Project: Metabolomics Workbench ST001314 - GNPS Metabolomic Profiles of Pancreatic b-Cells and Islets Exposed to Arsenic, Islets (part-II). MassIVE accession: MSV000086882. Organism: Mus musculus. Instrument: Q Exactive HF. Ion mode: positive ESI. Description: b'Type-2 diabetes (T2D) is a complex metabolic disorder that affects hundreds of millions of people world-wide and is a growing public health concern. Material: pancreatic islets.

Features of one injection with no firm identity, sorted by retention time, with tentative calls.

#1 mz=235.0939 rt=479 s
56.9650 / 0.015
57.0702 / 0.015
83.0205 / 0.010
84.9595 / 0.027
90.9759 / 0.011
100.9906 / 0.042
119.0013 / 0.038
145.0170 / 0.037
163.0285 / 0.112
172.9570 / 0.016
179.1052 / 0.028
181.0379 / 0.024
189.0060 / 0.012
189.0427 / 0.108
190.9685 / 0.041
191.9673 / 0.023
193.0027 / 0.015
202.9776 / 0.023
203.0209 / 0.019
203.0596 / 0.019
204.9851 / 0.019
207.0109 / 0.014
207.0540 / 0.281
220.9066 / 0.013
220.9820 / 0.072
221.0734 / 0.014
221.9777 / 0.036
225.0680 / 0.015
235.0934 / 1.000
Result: Best ion formula, uncertain: C11H16NaO4+. The call may need more than this one scan.

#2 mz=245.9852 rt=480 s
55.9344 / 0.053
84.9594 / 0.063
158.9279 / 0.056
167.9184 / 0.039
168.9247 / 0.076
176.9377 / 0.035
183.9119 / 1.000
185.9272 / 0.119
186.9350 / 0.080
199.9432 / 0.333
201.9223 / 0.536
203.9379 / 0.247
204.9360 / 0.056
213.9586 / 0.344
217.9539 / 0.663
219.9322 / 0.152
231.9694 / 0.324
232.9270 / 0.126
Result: Reads as inorganic or metal-containing ion. Confidence 0.80.

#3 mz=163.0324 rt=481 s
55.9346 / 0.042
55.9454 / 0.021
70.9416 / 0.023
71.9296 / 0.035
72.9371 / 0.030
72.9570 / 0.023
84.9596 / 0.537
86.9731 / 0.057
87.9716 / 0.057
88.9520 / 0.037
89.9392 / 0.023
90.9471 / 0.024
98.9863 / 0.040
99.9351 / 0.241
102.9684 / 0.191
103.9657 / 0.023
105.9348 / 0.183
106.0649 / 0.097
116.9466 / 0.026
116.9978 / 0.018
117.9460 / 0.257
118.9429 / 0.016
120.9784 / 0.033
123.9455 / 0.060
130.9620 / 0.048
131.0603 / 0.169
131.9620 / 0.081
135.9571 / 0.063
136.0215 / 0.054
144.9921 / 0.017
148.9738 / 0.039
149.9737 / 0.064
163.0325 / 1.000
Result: Reads as inorganic or metal-containing ion. Confidence 0.80.

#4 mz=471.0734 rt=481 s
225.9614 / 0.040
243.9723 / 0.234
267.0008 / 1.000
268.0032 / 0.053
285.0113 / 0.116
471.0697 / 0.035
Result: Reads as siloxane background ion. Confidence 0.95.

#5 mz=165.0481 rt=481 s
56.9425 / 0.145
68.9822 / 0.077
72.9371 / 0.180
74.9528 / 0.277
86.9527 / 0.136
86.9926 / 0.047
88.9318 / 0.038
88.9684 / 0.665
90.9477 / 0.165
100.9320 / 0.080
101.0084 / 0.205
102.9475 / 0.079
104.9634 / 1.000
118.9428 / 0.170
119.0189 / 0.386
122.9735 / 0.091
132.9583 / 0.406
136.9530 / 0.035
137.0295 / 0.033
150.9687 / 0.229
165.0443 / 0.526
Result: Reads as inorganic or metal-containing ion. Confidence 0.80.

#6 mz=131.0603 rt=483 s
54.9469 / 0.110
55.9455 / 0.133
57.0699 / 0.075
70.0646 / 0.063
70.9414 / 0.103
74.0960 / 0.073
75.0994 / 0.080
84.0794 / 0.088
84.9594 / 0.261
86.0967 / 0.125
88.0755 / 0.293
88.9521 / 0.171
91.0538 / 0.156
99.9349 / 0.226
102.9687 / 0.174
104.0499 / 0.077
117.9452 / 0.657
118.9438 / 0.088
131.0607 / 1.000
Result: Mass differences fit HCN to 104.0499. No confident formula. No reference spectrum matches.

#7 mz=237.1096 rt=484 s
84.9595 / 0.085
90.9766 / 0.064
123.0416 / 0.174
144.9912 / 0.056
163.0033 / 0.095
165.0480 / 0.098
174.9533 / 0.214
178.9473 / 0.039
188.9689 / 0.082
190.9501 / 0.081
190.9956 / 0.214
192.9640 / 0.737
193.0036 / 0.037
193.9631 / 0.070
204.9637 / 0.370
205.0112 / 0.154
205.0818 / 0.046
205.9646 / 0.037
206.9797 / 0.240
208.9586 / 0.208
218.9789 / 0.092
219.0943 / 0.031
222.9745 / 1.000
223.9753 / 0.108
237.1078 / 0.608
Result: Reads as inorganic or metal-containing ion. Confidence 0.80.

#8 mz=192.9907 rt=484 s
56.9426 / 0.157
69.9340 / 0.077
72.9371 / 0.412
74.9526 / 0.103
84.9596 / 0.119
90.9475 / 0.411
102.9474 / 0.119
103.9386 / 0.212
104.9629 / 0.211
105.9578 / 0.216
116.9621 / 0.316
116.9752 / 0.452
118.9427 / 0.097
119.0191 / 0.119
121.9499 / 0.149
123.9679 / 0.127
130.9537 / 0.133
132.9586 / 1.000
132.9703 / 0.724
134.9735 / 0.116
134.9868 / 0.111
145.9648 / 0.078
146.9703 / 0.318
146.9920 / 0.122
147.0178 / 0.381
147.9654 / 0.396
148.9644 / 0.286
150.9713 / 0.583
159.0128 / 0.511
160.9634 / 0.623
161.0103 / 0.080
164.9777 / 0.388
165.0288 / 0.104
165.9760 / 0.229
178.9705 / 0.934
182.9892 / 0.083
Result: Reads as inorganic or metal-containing ion. Confidence 0.80.
